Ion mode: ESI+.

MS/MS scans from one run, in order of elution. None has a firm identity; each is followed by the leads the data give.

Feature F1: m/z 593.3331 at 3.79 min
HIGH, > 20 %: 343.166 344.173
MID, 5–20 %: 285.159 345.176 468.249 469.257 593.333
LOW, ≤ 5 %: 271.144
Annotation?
C33H45N4O6+; most likely C33H44N4O6 as [M+H]+. No structure assigned. (p = 0.74).
Peak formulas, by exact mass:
  285.159: C17H21N2O2+
  343.166: C19H23N2O4+
  344.173: C19H24N2O4+•
  468.249: C26H34N3O5+
  593.333: precursor
Candidates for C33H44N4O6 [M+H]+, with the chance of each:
  CCC1=C(C)C(Cc2[nH]c(C=C3N=C(CC4NC(=O)C(C)C4CC)C(C)=C3CCC(=O)O)c(CCC(=O)O)c2C)NC1=O (in silico), p=16%
  something else, p=84%

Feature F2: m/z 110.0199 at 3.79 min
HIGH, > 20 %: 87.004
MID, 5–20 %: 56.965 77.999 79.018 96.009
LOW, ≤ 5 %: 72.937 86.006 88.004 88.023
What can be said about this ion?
Probably not a sample metabolite as such: magnesium adduct ion, MgC2H4N3O+. This scan alone may not settle the call. (p = 0.90)

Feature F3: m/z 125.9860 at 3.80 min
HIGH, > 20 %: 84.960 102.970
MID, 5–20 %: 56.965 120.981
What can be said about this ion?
Probably not a sample metabolite as such: calcium adduct ion, CaC3H4NO2+. (p = 0.65)

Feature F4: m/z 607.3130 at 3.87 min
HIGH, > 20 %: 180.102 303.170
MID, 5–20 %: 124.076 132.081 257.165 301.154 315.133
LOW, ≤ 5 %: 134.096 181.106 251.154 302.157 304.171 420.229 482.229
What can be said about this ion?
C33H43N4O7+; most likely C33H42N4O7 as [M+H]+. No structure assigned. Likely class: Tetrapyrroles and derivatives. (p = 0.87).
Peak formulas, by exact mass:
  124.076: C7H10NO+
  132.081: C9H10N+
  134.096: C9H12N+
  180.102: C10H14NO2+
  257.165: C16H21N2O+
  301.154: C17H21N2O3+
  303.170: C17H23N2O3+
  315.133: C17H19N2O4+

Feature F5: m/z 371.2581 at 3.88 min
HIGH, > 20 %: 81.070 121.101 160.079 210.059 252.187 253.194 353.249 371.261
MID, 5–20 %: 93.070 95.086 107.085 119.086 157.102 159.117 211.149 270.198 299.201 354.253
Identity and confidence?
C24H35O3+; most likely C24H38O5 as [M+H-2H2O]+. No structure assigned. (p = 0.82).
Peak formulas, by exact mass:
  81.070: C6H9+
  93.070: C7H9+
  95.086: C7H11+
  107.085: C8H11+
  119.086: C9H11+
  121.101: C9H13+
  157.102: C12H13+
  159.117: C12H15+
  211.149: C16H19+
  252.187: C19H24+•
  253.194: C19H25+
  270.198: C19H26O+•
  299.201: C20H27O2+
  353.249: C24H33O2+
  371.261: precursor

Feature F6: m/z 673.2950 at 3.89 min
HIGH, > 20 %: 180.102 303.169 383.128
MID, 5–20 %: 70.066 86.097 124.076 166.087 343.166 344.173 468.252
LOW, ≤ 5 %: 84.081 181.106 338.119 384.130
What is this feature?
By mass alone: 124.076 C7H10NO+, 86.097 C5H12N+, 70.066 C4H8N+. Formula: undetermined. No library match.

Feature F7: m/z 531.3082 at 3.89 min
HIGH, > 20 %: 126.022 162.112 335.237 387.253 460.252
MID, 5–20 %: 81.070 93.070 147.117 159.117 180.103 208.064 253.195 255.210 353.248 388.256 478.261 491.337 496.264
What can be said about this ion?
C26H47N2O7S+; most likely C26H43NO7S as [M+NH4]+. No structure assigned. This scan alone may not settle the call. (p = 0.83).
Peak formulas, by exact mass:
  81.070: C6H9+
  93.070: C7H9+
  126.022: C2H8NO3S+
  147.117: C11H15+
  159.117: C12H15+
  162.112: C7H16NO3+
  180.103: C10H14NO2+
  208.064: C7H14NO4S+
  253.195: C19H25+
  255.210: C19H27+
  387.253: C24H35O4+
  460.252: C26H38NO4S+
  478.261: C26H40NO5S+
Candidates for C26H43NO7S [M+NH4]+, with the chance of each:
  CC(CCC(=O)NCCS(=O)(=O)O)C1CCC2C3C(=O)C(O)C4CC(O)CCC4(C)C3CCC12C (in silico), p=11%
  7-oxo-taurodeoxycholate, CC(CCC(=O)NCCS(=O)(=O)O)C1CCC2C3C(=O)CC4CC(O)CCC4(C)C3CC(O)C12C, p=11%
  something else, p=78%

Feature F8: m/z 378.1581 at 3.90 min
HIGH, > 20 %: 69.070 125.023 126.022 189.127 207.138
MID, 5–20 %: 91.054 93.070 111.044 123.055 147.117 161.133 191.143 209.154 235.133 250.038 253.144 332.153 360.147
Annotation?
Losses from the precursor: H2O to 360.147, CH2O2 to 332.153. Candidate ion formulas, none certain: C16H28NO7S+ 0.59; C19H25ClN3O3+ 0.26; C18H25N3O4P+ 0.14. The first would be C16H27NO7S as [M+H]+. Under C16H28NO7S+: peaks explained: 360.147 C16H26NO6S+, 332.153 C15H26NO5S+, 253.144 C14H21O4+, 250.038 C8H12NO6S+, 235.133 C14H19O3+, 209.154 C13H21O2+, 207.138 C13H19O2+, 191.143 C13H19O+, 189.127 C13H17O+, 161.133 C12H17+, 147.117 C11H15+, 126.022 C2H8NO3S+, 125.023 C6H5O3+, 111.044 C6H7O2+, 93.070 C7H9+, 91.054 C7H7+, 69.070 C5H9+. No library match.

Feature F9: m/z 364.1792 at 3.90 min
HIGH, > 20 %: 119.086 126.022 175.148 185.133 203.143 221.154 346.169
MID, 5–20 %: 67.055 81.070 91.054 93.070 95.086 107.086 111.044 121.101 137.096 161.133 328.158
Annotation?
A weak lead: FA 14:2;O2 amide of taurine, C16H29NO6S, [M+H]+. (p = 0.67).
Peak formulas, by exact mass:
  67.055: C5H7+
  81.070: C6H9+
  91.054: C7H7+
  93.070: C7H9+
  95.086: C7H11+
  107.086: C8H11+
  111.044: C6H7O2+
  119.086: C9H11+
  121.101: C9H13+
  126.022: C2H8NO3S+
  137.096: C9H13O+
  161.133: C12H17+
  175.148: C13H19+
  185.133: C14H17+
  203.143: C14H19O+
  221.154: C14H21O2+
  328.158: C16H26NO4S+
  346.169: C16H28NO5S+

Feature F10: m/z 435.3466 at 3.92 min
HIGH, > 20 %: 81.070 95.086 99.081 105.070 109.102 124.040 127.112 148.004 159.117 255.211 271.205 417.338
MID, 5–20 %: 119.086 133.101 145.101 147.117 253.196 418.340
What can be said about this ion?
C27H47O4+; most likely C27H46O4 as [M+H]+. No structure assigned. (p = 0.81).
Peak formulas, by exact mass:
  81.070: C6H9+
  95.086: C7H11+
  99.081: C6H11O+
  105.070: C8H9+
  109.102: C8H13+
  119.086: C9H11+
  127.112: C8H15O+
  133.101: C10H13+
  145.101: C11H13+
  147.117: C11H15+
  159.117: C12H15+
  417.338: C27H45O3+

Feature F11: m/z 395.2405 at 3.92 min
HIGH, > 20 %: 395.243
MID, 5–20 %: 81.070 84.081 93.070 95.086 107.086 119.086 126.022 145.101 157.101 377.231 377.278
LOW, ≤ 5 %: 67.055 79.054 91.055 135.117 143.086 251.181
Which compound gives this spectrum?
Losses from the precursor: H2O to 377.231. By mass alone: 157.101 C12H13+, 145.101 C11H13+, 143.086 C11H11+, 135.117 C10H15+, 119.086 C9H11+, 107.086 C8H11+, 95.086 C7H11+, 93.070 C7H9+, 91.055 C7H7+, 84.081 C5H10N+, 81.070 C6H9+, 79.054 C6H7+, 67.055 C5H7+. Possible markers: 91.055 (benzyl or tropylium), 84.081 (lysine or pipecolate immonium). Formula: undetermined. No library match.

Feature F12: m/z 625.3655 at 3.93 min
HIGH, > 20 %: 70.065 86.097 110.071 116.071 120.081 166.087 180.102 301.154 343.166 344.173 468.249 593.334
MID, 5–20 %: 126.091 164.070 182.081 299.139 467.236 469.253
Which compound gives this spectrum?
By mass alone: 126.091 C7H12NO+, 120.081 C8H10N+, 116.071 C5H10NO2+, 110.071 C5H8N3+, 86.097 C5H12N+, 70.065 C4H8N+. Possible markers: 120.081 (phenylalanine immonium), 110.071 (histidine immonium), 86.097 (leucine or isoleucine immonium). Formula: undetermined. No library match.

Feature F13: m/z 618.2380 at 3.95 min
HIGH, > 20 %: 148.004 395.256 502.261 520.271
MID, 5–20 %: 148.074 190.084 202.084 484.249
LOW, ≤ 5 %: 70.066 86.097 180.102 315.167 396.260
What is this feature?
[M+Na]+ of C26H45NO10S2; a weak lead is 3-Sulfocholyltaurine, CC(CCC(=O)NCCS(=O)(=O)O)C1CCC2C3C(O)CC4CC(OS(=O)(=O)O)CCC4(C)C3CC(O)C12C or something close to it. Likely class: Steroids and steroid derivatives. (p = 0.51).
Peak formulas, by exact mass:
  70.066: C4H8N+
  86.097: C5H12N+
  148.074: C7H11NNaO+
  190.084: C9H13NNaO2+
  202.084: C10H13NNaO2+
  520.271: C26H43NNaO6S+
Candidates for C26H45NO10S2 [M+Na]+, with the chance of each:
  3-Sulfocholyltaurine, CC(CCC(=O)NCCS(=O)(=O)O)C1CCC2C3C(O)CC4CC(OS(=O)(=O)O)CCC4(C)C3CC(O)C12C, p=13%
  CC(CCC(=O)NCCS(=O)(=O)O)C1CCC2C3C(OS(=O)(=O)O)CC4CC(O)CCC4(C)C3CC(O)C12C, p=9%
  CC(CCC(=O)NCCS(=O)(=O)O)C1CCC2C3C(OS(=O)(=O)O)C(O)C4CC(O)CCC4(C)C3CCC12C, p=7%
  something else, p=71%

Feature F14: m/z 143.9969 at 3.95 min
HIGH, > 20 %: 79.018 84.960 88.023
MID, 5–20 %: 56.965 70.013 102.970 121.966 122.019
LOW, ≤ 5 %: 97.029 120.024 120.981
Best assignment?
Reads as inorganic or metal-containing ion. This scan alone may not settle the call. (p = 0.78)

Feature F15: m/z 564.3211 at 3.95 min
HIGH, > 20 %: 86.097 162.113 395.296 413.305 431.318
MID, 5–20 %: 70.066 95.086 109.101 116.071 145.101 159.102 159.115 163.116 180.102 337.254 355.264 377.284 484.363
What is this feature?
Ion formula probably C27H50NO9S+. (p = 0.78).
Peak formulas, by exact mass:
  95.086: C7H11+
  109.101: C8H13+
  145.101: C11H13+
  159.102: C8H15O3+
  162.113: C7H16NO3+
  180.102: C10H14NO2+
  337.254: C24H33O+
  355.264: C24H35O2+
  431.318: C24H47O4S+
  484.363: C27H50NO6+

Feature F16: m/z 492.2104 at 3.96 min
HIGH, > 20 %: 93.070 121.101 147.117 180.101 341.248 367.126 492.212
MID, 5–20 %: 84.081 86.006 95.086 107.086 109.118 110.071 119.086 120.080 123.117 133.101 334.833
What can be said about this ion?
By mass alone: 147.117 C11H15+, 133.101 C10H13+, 123.117 C9H15+, 121.101 C9H13+, 120.080 C8H10N+, 119.086 C9H11+, 110.071 C5H8N3+, 107.086 C8H11+, 95.086 C7H11+, 93.070 C7H9+, 84.081 C5H10N+. Possible markers: 120.080 (phenylalanine immonium), 110.071 (histidine immonium), 84.081 (lysine or pipecolate immonium). Candidate ion formulas, none certain: C25H31N3NaO6+ 0.11. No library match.

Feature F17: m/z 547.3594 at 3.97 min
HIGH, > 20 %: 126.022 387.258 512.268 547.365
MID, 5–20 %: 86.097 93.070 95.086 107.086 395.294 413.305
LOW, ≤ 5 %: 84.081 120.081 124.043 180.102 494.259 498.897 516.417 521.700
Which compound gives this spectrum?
By mass alone: 120.081 C8H10N+, 107.086 C8H11+, 95.086 C7H11+, 93.070 C7H9+, 86.097 C5H12N+, 84.081 C5H10N+. Possible markers: 86.097 (leucine or isoleucine immonium). Formula: undetermined. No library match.

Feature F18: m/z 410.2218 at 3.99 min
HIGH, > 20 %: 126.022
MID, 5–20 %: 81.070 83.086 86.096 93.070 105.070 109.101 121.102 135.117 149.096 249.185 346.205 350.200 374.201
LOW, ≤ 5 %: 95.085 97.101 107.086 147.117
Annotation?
C18H36NO7S+; most likely C18H35NO7S as [M+H]+. No structure assigned. (p = 0.71).
Peak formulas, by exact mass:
  81.070: C6H9+
  83.086: C6H11+
  86.096: C5H12N+
  93.070: C7H9+
  95.085: C7H11+
  97.101: C7H13+
  105.070: C8H9+
  107.086: C8H11+
  109.101: C8H13+
  121.102: C9H13+
  126.022: C2H8NO3S+
  135.117: C10H15+
  147.117: C11H15+
  149.096: C10H13O+
  249.185: C16H25O2+
  346.205: C17H32NO4S+
  350.200: C16H32NO5S+
  374.201: C18H32NO5S+

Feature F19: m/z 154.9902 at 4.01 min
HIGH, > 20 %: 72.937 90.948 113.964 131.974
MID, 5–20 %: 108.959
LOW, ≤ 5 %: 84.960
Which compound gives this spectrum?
Reads as inorganic or metal-containing ion. (p = 0.80)

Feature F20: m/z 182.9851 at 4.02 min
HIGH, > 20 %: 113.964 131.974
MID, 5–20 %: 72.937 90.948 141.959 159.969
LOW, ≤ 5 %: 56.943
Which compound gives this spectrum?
Reads as inorganic or metal-containing ion. (p = 0.80)

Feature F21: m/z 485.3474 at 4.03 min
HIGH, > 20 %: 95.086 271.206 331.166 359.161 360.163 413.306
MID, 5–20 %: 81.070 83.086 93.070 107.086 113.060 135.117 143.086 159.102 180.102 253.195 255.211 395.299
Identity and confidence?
By mass alone: 159.102 C8H15O3+, 143.086 C11H11+, 135.117 C10H15+, 113.060 C6H9O2+, 107.086 C8H11+, 95.086 C7H11+, 93.070 C7H9+, 83.086 C6H11+, 81.070 C6H9+. Formula: undetermined. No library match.

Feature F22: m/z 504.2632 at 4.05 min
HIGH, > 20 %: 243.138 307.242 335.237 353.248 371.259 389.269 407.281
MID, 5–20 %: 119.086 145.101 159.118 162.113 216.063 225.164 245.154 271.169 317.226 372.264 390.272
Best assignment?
C24H42NO8S+; most likely C24H38O8S as [M+NH4]+. No structure assigned.

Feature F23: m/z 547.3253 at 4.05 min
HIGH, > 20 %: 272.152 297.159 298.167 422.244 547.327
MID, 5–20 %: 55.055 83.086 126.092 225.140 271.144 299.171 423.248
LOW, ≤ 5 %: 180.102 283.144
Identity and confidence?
By mass alone: 126.092 C7H12NO+, 83.086 C6H11+, 55.055 C4H7+. Formula: undetermined. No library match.

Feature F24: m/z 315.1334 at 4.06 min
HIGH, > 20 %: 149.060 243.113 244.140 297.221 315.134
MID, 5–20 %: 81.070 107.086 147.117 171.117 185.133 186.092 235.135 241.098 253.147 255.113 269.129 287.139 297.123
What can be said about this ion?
Ion formula probably C17H19N2O4+. This scan alone may not settle the call. (p = 0.87).
Peak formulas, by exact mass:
  81.070: C6H9+
  107.086: C8H11+
  147.117: C11H15+
  149.060: C9H9O2+
  171.117: C13H15+
  185.133: C14H17+
  186.092: C12H12NO+
  241.098: C14H13N2O2+
  243.113: C14H15N2O2+
  255.113: C15H15N2O2+
  269.129: C16H17N2O2+
  287.139: C16H19N2O3+
  297.123: C17H17N2O3+
  315.134: precursor

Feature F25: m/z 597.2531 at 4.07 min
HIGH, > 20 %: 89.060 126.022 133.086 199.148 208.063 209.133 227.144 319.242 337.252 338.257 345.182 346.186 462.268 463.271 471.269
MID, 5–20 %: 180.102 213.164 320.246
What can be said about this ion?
By mass alone: 133.086 C6H13O3+, 89.060 C4H9O2+. Possible markers: 133.086 (polyethylene glycol unit), 89.060 (polyethylene glycol unit). Formula: undetermined. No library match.
